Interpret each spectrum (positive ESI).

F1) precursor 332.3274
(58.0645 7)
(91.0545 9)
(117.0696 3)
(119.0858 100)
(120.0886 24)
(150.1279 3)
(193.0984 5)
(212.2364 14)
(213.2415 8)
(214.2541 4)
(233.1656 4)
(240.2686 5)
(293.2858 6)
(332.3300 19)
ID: Tentatively dodecyl-[(4-ethylphenyl)methyl]-dimethylazanium, CCCCCCCCCCCC[N+](C)(C)Cc1ccc(CC)cc1 or a related isomer (C23H42N, [M]+). Likely class: Benzene and substituted derivatives. Confidence 0.70. Elutes at 23.8 min.
Peak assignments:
- m/z 332.3300 C23H42N+ precursor
- m/z 240.2686 C16H34N+ (loss of C7H8)
- m/z 214.2541 C14H32N+
- m/z 212.2364 C14H30N+
- m/z 119.0858 C9H11+
- m/z 91.0545 C7H7+
- m/z 58.0645 C3H8N+
Ranked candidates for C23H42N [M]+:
- dodecyl-[(4-ethylphenyl)methyl]-dimethylazanium, CCCCCCCCCCCC[N+](C)(C)Cc1ccc(CC)cc1 70%
- something else 30%

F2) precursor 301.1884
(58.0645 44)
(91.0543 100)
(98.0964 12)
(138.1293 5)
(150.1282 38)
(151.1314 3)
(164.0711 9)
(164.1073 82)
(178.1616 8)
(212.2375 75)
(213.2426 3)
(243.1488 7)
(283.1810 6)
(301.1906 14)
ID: Small ions: 164.1073 C10H14NO+, 150.1282 C10H16N+, 98.0964 C6H12N+, 91.0543 C7H7+, 58.0645 C3H8N+. Often a marker: 91.0543 (benzyl or tropylium); isomers are possible. Elutes at 23.5 min.

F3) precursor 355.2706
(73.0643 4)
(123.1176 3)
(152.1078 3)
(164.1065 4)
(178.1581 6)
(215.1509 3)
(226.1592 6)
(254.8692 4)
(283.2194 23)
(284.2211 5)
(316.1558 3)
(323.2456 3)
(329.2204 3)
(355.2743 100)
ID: Small ions: 152.1078 C9H14NO+, 123.1176 C9H15+. Elutes at 19.2 min.

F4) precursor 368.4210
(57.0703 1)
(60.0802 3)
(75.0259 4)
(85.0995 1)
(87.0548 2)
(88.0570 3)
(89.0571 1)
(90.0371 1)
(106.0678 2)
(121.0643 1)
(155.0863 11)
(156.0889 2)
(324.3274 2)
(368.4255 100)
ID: Small ions: 155.0863 C12H11+, 87.0548 C3H7N2O+, 60.0802 C3H10N+, 57.0703 C4H9+. Elutes at 26.7 min.

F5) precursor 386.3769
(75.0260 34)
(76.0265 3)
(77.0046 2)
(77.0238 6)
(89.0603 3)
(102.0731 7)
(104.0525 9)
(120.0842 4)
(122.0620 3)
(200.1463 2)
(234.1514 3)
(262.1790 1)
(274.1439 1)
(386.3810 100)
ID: Small ions: 89.0603 C4H9O2+, 77.0238 C2H5O3+. Elutes at 22.1 min.

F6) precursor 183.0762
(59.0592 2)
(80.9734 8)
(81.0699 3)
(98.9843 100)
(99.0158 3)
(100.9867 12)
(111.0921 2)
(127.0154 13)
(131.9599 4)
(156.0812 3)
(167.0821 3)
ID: Tentatively Triethyl phosphate, CCOP(=O)(OCC)OCC or a related isomer (C6H15O4P, [M+H]+). Likely class: Organic phosphoric acids and derivatives. Confidence 0.63. Elutes at 26.8 min.
Peak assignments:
- m/z 127.0154 C2H8O4P+ (loss of C4H8)
- m/z 98.9843 H4O4P+ (loss of C6H12)
- m/z 80.9734 H2O3P+
Ranked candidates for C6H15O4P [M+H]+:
- Triethyl phosphate, CCOP(=O)(OCC)OCC 38%
- something else 62%

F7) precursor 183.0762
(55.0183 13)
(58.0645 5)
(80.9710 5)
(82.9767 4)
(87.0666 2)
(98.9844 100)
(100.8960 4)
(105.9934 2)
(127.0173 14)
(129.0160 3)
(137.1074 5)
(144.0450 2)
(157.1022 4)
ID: [M+H]+ of C6H15O4P; best candidate, uncertain: Triethyl phosphate, CCOP(=O)(OCC)OCC. The call may need more than this one scan. Confidence 0.58. Elutes at 29.8 min.
Peak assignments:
- m/z 98.9844 H4O4P+ (loss of C6H12)
- m/z 55.0183 C3H3O+
Ranked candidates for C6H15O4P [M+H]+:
- Triethyl phosphate, CCOP(=O)(OCC)OCC 58%
- something else 42%

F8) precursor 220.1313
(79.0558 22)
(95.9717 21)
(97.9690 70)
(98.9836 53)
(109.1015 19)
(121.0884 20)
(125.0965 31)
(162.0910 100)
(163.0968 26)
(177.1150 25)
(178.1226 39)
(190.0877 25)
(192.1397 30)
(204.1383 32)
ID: Tentative composition C13H18NO2+. Elutes at 22.5 min.

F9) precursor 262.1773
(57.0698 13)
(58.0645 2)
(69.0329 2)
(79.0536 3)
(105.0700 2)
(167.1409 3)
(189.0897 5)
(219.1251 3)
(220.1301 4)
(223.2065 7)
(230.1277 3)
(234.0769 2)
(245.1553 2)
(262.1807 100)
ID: Tentative composition C16H24NO2+. Elutes at 25.4 min.

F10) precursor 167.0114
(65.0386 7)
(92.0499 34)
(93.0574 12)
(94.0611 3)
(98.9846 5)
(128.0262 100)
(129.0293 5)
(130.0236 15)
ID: Unassigned. Elutes at 22.0 min.

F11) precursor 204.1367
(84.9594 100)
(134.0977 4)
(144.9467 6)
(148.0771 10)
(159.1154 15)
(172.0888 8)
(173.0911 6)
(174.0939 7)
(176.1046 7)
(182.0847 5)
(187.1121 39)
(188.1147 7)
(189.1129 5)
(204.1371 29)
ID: Tentative composition C13H18NO+. Some main peaks are unassigned, so the spectrum may be mixed. Elutes at 21.1 min.

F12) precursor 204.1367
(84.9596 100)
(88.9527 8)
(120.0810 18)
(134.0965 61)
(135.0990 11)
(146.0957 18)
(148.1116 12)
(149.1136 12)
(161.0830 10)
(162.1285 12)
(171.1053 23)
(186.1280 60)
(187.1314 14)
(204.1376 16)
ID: Likely formula C13H17NO ([M+H]+, ion C13H18NO+). Confidence 0.84. Elutes at 22.5 min.
Peak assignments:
- m/z 204.1376 C13H18NO+ precursor
- m/z 186.1280 C13H16N+ (loss of H2O)
- m/z 171.1053 C12H13N+•
- m/z 162.1285 C11H16N+ (loss of C2H2O)
- m/z 161.0830 C10H11NO+•
- m/z 148.1116 C10H14N+ (loss of C3H4O)
- m/z 146.0957 C10H12N+ (loss of C3H6O)
- m/z 134.0965 C9H12N+ (loss of C4H6O)
- m/z 120.0810 C8H10N+ (loss of C5H8O)

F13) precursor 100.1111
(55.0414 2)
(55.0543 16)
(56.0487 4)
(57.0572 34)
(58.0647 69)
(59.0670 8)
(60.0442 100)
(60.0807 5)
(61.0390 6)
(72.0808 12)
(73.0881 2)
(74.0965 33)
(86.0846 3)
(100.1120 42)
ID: Likely formula C6H13N ([M+H]+, ion C6H14N+). Confidence 0.77. Elutes at 23.8 min.
Peak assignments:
- m/z 100.1120 C6H14N+ precursor
- m/z 74.0965 C4H12N+ (loss of C2H2)
- m/z 72.0808 C4H10N+ (loss of C2H4)
- m/z 60.0807 C3H10N+ (loss of C3H4)
- m/z 58.0647 C3H8N+ (loss of C3H6)
- m/z 56.0487 C3H6N+ (loss of C3H8)
- m/z 55.0543 C4H7+ (loss of C2H7N)

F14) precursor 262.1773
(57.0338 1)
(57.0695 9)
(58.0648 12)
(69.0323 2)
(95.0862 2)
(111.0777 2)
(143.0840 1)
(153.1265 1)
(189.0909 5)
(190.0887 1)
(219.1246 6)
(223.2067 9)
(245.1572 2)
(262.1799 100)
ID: Likely formula C16H23NO2 ([M+H]+, ion C16H24NO2+). Confidence 0.81. Elutes at 26.5 min.
Peak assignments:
- m/z 262.1799 C16H24NO2+ precursor
- m/z 219.1246 C13H17NO2+•
- m/z 189.0909 C12H13O2+ (loss of C4H11N)
- m/z 153.1265 C10H17O+
- m/z 95.0862 C7H11+
- m/z 58.0648 C3H8N+
- m/z 57.0695 C4H9+
- m/z 57.0338 C3H5O+

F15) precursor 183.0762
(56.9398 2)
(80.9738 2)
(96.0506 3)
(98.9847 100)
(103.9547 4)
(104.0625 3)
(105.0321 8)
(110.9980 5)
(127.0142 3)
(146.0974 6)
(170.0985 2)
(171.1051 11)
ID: Likely formula C6H15O4P ([M+H]+, ion C6H16O4P+). Likely class: Organic phosphoric acids and derivatives. This scan alone may not settle the call. Confidence 0.89. Elutes at 22.6 min.
Peak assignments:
- m/z 98.9847 H4O4P+ (loss of C6H12)
Ranked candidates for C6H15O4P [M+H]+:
- Triethyl phosphate, CCOP(=O)(OCC)OCC 35%
- Diisopropylphosphate, CC(C)OP(=O)(O)OC(C)C 6%
- ethyl 2-methylpropyl hydrogen phosphate, CCOP(=O)(O)OCC(C)C 4%
- something else 55%

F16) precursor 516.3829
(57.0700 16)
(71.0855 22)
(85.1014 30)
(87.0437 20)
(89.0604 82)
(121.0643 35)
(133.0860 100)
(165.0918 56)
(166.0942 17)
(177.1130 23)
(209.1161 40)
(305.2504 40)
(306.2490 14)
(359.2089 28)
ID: Tentatively CCCCCCCCCCc1ccc(OCCOCCOCCOCCOCCOCCO)cc1 or a related isomer (C28H50O7, [M+NH4]+). Confidence 0.52. Elutes at 27.9 min.
Peak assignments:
- m/z 165.0918 C10H13O2+
- m/z 121.0643 C8H9O+
- m/z 87.0437 C4H7O2+
- m/z 85.1014 C6H13+
- m/z 71.0855 C5H11+
- m/z 57.0700 C4H9+
Ranked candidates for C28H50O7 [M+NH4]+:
- CCCCCCCCCCc1ccc(OCCOCCOCCOCCOCCOCCO)cc1 30%
- CCCCCCCC(C)(C)c1ccc(OCCOCCOCCOCCOCCOCCO)cc1 (in silico) 3%
- something else 67%

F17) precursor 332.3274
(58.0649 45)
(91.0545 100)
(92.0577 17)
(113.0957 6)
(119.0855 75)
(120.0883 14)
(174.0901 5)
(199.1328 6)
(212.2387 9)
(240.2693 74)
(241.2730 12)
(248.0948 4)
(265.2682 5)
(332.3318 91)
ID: [M]+ of C23H42N; probably Benzyl-dimethyl-tetradecylammonium, CCCCCCCCCCCCCC[N+](C)(C)Cc1ccccc1 or a near isomer. Likely class: Benzene and substituted derivatives. This scan alone may not settle the call. Confidence 0.80. Elutes at 24.9 min.
Peak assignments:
- m/z 332.3318 C23H42N+ precursor
- m/z 240.2693 C16H34N+ (loss of C7H8)
- m/z 119.0855 C9H11+
- m/z 91.0545 C7H7+
- m/z 58.0649 C3H8N+
Ranked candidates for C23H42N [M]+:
- Benzyl-dimethyl-tetradecylammonium, CCCCCCCCCCCCCC[N+](C)(C)Cc1ccccc1 80%
- something else 20%

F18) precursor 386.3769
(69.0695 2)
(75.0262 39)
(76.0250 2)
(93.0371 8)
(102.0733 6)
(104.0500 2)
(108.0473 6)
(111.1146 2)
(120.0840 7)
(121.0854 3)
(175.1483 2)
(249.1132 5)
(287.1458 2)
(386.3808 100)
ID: Small ions: 104.0500 C7H6N+, 69.0695 C5H9+. Elutes at 28.9 min.

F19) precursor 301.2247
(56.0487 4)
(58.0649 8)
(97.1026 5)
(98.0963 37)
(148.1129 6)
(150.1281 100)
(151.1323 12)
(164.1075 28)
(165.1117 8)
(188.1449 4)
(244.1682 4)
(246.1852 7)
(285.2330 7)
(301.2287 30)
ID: Tentative composition C19H29N2O+. Confidence 0.66. Elutes at 19.9 min.
Peak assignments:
- m/z 301.2287 C19H29N2O+ precursor
- m/z 246.1852 C16H24NO+ (loss of C3H5N)
- m/z 164.1075 C10H14NO+
- m/z 150.1281 C10H16N+
- m/z 148.1129 C10H14N+
- m/z 98.0963 C6H12N+
- m/z 58.0649 C3H8N+
- m/z 56.0487 C3H6N+

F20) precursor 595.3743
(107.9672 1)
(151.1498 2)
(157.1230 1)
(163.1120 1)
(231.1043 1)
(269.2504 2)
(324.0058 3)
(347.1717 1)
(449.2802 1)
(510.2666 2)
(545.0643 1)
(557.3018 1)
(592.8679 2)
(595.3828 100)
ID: Small ions: 163.1120 C11H15O+, 157.1230 C9H17O2+. Elutes at 29.6 min.

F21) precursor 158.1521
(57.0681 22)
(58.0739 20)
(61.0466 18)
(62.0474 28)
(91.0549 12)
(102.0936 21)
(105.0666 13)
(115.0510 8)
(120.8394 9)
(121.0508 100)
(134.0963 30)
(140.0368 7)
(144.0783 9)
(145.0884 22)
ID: No confident match or formula. Elutes at 19.8 min.

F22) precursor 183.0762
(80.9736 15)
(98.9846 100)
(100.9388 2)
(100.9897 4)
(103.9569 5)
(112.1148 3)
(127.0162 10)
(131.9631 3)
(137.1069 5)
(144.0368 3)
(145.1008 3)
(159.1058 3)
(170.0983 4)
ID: Tentatively Triethyl phosphate, CCOP(=O)(OCC)OCC or a related isomer (C6H15O4P, [M+H]+). Likely class: Organic phosphoric acids and derivatives. Confidence 0.62. Elutes at 24.9 min.
Peak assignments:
- m/z 127.0162 C2H8O4P+ (loss of C4H8)
- m/z 98.9846 H4O4P+ (loss of C6H12)
- m/z 80.9736 H2O3P+
Ranked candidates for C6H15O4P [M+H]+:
- Triethyl phosphate, CCOP(=O)(OCC)OCC 38%
- something else 62%

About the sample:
Sample origin: Streptomyces sp.
Sample: strain: CBMAI 2043; material: mycelium
Project: Endophytic Streptomyces sp. CBMAI 2043
MassIVE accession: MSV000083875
